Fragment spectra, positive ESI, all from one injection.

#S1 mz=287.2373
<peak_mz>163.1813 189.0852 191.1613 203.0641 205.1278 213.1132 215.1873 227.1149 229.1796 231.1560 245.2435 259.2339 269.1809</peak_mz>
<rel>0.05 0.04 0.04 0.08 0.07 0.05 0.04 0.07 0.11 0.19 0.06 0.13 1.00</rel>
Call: Composition C20H31O+; not identified further. This scan alone may not settle the call. Much of the strong signal is not assigned to this ion. RT = 7.2 min

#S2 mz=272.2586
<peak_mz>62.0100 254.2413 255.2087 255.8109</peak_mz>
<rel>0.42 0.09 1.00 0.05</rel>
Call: Tentative composition C16H34NO2+. Much of the strong signal is not assigned to this ion. RT = 7.2 min

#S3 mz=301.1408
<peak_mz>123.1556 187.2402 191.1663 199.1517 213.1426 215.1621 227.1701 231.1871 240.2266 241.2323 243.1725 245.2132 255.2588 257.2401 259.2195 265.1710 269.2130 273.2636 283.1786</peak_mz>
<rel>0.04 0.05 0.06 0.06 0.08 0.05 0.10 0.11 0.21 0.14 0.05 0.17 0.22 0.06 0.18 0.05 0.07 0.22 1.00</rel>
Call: Tentative composition C16H22NaO4+. This ion alone may not settle the call. RT = 7.2 min

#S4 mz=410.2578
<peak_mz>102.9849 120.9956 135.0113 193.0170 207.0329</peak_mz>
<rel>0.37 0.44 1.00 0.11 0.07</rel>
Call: Tentative composition C19H40NO6S+. Confidence 0.66. RT = 7.4 min.
Assigned peaks: 207.0329 C7H11O5S+ | 193.0170 C6H9O5S+ | 135.0113 C4H7O3S+ | 120.9956 C3H5O3S+ | 102.9849 C3H3O2S+
Chance of each structure for C19H36O6S [M+NH4]+: CCCCCCCCCCCCOC(=O)CCS(=O)(=O)CCC(=O)OC (in silico) (0.15) | other (0.85)

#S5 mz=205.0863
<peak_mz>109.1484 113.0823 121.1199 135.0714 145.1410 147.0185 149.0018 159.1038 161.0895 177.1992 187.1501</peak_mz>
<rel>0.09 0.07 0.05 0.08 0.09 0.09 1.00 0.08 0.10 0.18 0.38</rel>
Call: Tentative composition C12H13O3+. This scan alone may not settle the call. Much of the strong signal is not assigned to this ion. RT = 7.5 min

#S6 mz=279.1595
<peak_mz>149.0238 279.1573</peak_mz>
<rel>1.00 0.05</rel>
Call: Tentatively Dibutyl phthalate, CCCCOC(=O)c1ccccc1C(=O)OCCCC or a related isomer (C16H22O4, [M+H]+). Confidence 0.52. RT = 7.6 min.
Assigned peaks: 279.1573 C16H23O4+ precursor | 149.0238 C8H5O3+
Chance of each structure for C16H22O4 [M+H]+: Dibutyl phthalate, CCCCOC(=O)c1ccccc1C(=O)OCCCC (0.52) | Diisobutyl phthalate, CC(C)COC(=O)c1ccccc1C(=O)OCC(C)C (0.07) | MEHP, CCCCC(CC)COC(=O)c1ccccc1C(=O)O (0.05) | other (0.36)

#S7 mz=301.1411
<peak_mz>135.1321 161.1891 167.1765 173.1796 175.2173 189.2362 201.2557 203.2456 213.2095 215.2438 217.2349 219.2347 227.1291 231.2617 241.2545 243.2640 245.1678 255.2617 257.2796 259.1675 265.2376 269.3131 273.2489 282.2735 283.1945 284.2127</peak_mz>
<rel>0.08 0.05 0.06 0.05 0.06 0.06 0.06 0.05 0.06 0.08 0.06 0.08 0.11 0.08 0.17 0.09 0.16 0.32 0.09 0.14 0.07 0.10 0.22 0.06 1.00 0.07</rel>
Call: Composition C16H22NaO4+; not identified further. This ion alone may not settle the call. RT = 7.6 min

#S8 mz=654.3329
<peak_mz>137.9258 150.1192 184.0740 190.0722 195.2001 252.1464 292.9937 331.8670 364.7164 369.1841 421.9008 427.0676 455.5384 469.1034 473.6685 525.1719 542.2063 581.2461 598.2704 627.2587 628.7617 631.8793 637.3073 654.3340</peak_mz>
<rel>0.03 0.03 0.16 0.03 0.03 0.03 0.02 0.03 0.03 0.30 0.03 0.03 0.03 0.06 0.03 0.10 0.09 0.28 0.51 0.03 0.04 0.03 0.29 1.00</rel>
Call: Tentative composition C33H54NO8P2+. This spectrum alone may not be enough to confirm it. Confidence 0.68. RT = 7.7 min.
Assigned peaks: 654.3340 C33H54NO8P2+ precursor | 637.3073 C33H51O8P2+ | 598.2704 C29H46NO8P2+ | 581.2461 C29H43O8P2+ | 542.2063 C25H38NO8P2+ | 369.1841 C19H30O5P+ | 190.0722 C7H12NO5+ | 184.0740 C5H15NO4P+

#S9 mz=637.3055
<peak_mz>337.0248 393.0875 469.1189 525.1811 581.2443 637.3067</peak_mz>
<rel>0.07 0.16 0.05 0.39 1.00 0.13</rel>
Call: Tentative composition C33H51O8P2+. This ion alone may not settle the call. Confidence 0.68. RT = 7.9 min.
Assigned peaks: 637.3067 C33H51O8P2+ precursor | 581.2443 C29H43O8P2+ | 525.1811 C25H35O8P2+ | 469.1189 C21H27O8P2+ | 393.0875 C15H23O8P2+ | 337.0248 C11H15O8P2+

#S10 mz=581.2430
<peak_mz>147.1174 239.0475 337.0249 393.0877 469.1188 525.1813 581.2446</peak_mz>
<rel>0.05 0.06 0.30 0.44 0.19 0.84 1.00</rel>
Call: Precursor loses C4H8 to 525.1813. Low-mass fragments fit 147.1174 C11H15+. Candidate ion formulas, none certain: C29H43O8P2+ 0.21. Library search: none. RT = 7.9 min

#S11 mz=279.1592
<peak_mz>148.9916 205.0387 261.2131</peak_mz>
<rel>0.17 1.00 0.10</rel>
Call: Composition C16H23O4+; not identified further. This scan alone may not settle the call. Much of the strong signal is not assigned to this ion. RT = 8.0 min

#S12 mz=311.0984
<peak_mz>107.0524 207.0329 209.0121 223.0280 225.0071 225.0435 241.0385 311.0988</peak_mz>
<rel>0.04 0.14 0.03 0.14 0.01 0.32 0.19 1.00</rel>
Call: Reads as siloxane background ion. Confidence 0.95. RT = 8.2 min

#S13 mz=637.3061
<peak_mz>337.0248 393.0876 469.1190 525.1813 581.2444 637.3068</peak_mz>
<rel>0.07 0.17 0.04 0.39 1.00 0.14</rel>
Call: Precursor loses C4H8 to 581.2444. Candidate ion formulas, none certain: C27H50NaO15+ 0.40. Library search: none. RT = 8.2 min

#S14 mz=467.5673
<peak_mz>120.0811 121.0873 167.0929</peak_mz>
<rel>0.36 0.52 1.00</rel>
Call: Low-mass fragments fit 167.0929 C7H11N4O+, 120.0811 C8H10N+. Possible markers: 120.0811 (phenylalanine immonium). No formula scored well. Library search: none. RT = 8.3 min

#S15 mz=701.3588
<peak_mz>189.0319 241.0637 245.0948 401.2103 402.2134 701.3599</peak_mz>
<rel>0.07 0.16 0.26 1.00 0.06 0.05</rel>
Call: Tentative composition C35H59O10P2+. Confidence 0.75. RT = 8.4 min.
Assigned peaks: 701.3599 C35H59O10P2+ precursor | 401.2103 C20H34O6P+ | 245.0948 C11H18O4P+ | 241.0637 C11H14O4P+ | 189.0319 C7H10O4P+

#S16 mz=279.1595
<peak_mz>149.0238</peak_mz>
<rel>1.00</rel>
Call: Tentatively Dibutyl phthalate, CCCCOC(=O)c1ccccc1C(=O)OCCCC or a related isomer (C16H22O4, [M+H]+). Confidence 0.51. RT = 8.5 min.
Assigned peaks: 149.0238 C8H5O3+
Chance of each structure for C16H22O4 [M+H]+: Dibutyl phthalate, CCCCOC(=O)c1ccccc1C(=O)OCCCC (0.51) | Diisobutyl phthalate, CC(C)COC(=O)c1ccccc1C(=O)OCC(C)C (0.07) | MEHP, CCCCC(CC)COC(=O)c1ccccc1C(=O)O (0.05) | other (0.37)

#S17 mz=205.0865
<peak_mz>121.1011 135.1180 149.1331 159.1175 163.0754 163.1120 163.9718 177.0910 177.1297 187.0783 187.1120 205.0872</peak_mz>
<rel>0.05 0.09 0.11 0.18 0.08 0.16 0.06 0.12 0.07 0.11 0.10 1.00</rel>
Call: Tentative composition C12H13O3+. This scan alone may not settle the call. RT = 8.7 min

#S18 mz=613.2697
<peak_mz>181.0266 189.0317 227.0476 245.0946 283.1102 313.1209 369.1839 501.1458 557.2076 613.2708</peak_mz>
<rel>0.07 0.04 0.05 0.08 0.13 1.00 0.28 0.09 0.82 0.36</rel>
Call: Precursor loses C4H8 to 557.2076. Candidate ion formulas, none certain: C30H47O9P2+ 0.26. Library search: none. RT = 8.8 min

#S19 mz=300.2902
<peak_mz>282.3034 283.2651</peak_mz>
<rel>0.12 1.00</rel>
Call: Composition C18H38NO2+; not identified further. RT = 8.9 min

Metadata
Mass spectrometer: LTQ Velos ETD
Method: lipidomics LC-MS/MS positive mode
Run type: pooled QC
Dataset: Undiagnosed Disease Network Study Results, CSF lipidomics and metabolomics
